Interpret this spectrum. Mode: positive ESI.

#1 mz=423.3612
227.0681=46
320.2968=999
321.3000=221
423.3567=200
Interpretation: Ion C25H47N2O3+, likely [M+H]+ of C25H46N2O3; structure open. Confidence 0.70. RT = 5.7 min.
Assigned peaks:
m/z 423.3567 C25H47N2O3+ (precursor)
m/z 320.2968 C21H38NO+
Candidates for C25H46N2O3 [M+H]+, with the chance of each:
0.45 CCCCCC=CCC=CCCCCCCCC(=O)NCCC[N+](C)(C)CC(=O)[O-]
0.55 something else

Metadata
Species: Homo sapiens
Mass spectrometer: maXis
Study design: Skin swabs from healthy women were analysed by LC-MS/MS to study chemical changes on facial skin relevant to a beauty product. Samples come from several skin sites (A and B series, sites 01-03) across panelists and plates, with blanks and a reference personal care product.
Method: C18 reverse phase, ESI positive, maXis
Material: facial skin swab
Extract: ethanol-water 1:1
Clinical group: healthy
Project: Shiseido skin samples
Tags: skin, beauty products
Repository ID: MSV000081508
